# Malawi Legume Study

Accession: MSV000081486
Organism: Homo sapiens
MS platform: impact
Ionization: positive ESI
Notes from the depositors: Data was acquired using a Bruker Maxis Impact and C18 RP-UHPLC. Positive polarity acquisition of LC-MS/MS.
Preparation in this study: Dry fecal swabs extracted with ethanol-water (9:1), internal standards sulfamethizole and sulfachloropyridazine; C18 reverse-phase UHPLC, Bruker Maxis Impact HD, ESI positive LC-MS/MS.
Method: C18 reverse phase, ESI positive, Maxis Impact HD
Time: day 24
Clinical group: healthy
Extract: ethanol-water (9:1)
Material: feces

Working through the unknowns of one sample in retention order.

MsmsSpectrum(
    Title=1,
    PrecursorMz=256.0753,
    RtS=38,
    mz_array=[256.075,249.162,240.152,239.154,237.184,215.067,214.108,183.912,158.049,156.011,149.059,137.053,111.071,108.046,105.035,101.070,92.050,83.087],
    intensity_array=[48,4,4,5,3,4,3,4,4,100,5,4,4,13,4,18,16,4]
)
C10H14N3O3S+; most likely C10H13N3O3S as [M+H]+. No structure assigned. Estimated probability 0.81.
Annotated peaks: 92.050 C6H6N+ | 101.070 C4H9N2O+ | 108.046 C6H6NO+ | 156.011 C6H6NO2S+ | 256.075 precursor
Ranked candidates for C10H13N3O3S [M+H]+: 4-amino-N-(5-oxopyrrolidin-3-yl)benzenesulfonamide, Nc1ccc(S(=O)(=O)NC2CNC(=O)C2)cc1, p=10% | N'-(4-aminophenyl)sulfonyl-3-oxobutanimidamide, CC(=O)CC(N)=NS(=O)(=O)c1ccc(N)cc1, p=8% | 4-amino-N-(5-methyl-2H-1,3-oxazol-3-yl)benzenesulfonamide, CC1=CN(NS(=O)(=O)c2ccc(N)cc2)CO1, p=4% | something else, p=78%

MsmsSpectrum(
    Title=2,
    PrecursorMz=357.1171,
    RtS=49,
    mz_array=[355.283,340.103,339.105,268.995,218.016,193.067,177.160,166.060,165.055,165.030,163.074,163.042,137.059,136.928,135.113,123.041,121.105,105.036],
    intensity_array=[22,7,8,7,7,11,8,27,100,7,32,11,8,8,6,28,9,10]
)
Tentative composition C16H21O9+.

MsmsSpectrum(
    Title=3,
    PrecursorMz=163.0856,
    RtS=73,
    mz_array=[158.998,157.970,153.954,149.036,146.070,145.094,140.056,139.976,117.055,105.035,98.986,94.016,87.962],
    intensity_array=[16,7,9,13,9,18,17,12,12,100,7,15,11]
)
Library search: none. Formula candidates: C9H11N2O+ (score 0.23, explains 27%). Low-mass fragments fit 117.055 C5H9O3+.

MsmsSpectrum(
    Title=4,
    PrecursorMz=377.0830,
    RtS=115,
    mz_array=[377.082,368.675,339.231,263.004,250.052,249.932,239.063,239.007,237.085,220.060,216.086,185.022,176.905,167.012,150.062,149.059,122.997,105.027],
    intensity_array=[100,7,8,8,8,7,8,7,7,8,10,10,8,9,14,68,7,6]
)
Tentative composition C16H18NaO9+. This scan alone may not settle the call.

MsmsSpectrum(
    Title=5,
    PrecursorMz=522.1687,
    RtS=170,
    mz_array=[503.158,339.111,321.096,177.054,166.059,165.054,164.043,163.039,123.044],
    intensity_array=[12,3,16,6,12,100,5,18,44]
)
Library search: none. Formula candidates: C23H28N3O11+ (score 0.10, explains 92%).

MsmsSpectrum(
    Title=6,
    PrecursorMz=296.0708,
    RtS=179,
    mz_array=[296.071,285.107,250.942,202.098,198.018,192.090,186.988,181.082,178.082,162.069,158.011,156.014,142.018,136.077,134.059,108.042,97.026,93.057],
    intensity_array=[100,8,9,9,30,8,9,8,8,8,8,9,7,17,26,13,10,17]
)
Likely Acetyl-sulfamethoxazole, CC(=O)Nc1ccc(S(=O)(=O)Nc2cc(C)on2)cc1 (C12H13N3O4S, [M+H]+). Estimated probability 0.78.
Annotated peaks: 134.059 C8H8NO+ | 136.077 C8H10NO+ | 142.018 C2H8NO4S+ | 202.098 C11H12N3O+ (loss of CH2O3S) | 296.071 precursor
Ranked candidates for C12H13N3O4S [M+H]+: Acetyl-sulfamethoxazole, CC(=O)Nc1ccc(S(=O)(=O)Nc2cc(C)on2)cc1, p=78% | something else, p=22%

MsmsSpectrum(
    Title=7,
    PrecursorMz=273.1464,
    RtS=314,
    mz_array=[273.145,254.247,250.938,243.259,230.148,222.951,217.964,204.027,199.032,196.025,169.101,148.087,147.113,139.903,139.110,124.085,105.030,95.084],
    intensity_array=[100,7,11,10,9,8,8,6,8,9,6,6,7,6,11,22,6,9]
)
Tentative composition C15H22NaO3+.

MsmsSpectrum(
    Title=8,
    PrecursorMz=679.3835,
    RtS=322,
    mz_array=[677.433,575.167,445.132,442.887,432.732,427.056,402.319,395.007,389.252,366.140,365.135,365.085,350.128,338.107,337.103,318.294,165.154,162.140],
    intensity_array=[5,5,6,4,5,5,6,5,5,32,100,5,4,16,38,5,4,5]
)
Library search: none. Formula candidates: C40H55O9+ (score 0.16, explains 60%).

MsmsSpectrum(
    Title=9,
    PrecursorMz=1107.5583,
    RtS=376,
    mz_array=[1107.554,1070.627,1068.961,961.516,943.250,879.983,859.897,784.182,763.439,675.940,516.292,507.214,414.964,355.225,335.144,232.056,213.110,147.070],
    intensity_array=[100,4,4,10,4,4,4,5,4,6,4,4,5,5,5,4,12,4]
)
C51H88NaO24+; most likely C51H88O24 as [M+Na]+. No structure assigned. This ion alone may not settle the call. Estimated probability 0.87.
Annotated peaks: 213.110 C9H18NaO4+ | 763.439 C36H68NaO15+ | 1107.554 precursor

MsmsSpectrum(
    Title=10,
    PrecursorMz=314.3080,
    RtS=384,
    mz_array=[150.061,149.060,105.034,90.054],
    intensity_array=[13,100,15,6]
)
Tentative composition C19H40NO2+. This scan alone may not settle the call.

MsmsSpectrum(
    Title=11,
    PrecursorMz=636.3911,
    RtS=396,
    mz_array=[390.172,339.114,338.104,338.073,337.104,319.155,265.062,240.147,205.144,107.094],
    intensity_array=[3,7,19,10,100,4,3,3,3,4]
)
Tentative composition C38H54NO7+. Estimated probability 0.55.

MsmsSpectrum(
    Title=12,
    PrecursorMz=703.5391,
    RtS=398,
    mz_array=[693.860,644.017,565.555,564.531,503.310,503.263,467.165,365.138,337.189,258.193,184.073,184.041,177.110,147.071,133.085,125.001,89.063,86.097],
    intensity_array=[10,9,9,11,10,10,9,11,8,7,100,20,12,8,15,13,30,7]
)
Tentative composition C38H76N2O7P+. Estimated probability 0.74.
Annotated peaks: 86.097 C5H12N+ | 125.001 C2H6O4P+ | 184.041 C11H6NO2+ | 184.073 C5H15NO4P+ | 503.310 C26H48O7P+

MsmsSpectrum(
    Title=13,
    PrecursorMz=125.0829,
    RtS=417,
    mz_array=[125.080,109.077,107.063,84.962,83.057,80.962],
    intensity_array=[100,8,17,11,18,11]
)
Tentative composition C5H9N4+. This scan alone may not settle the call.

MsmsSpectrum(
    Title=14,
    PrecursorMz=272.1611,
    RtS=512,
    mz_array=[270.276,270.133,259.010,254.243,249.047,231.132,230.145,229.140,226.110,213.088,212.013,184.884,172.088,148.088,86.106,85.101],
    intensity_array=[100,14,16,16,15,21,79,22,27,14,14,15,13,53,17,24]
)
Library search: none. No confident formula. Mass differences fit C3H9N to 213.088. Low-mass fragments fit 85.101 C6H13+.

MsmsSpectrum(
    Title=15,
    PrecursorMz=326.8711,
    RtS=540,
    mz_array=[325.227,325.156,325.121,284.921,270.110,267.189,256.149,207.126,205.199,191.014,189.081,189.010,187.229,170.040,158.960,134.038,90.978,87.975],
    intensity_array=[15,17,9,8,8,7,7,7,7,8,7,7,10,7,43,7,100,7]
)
Reads as inorganic or metal-containing ion. This scan alone may not settle the call. Estimated probability 0.65.
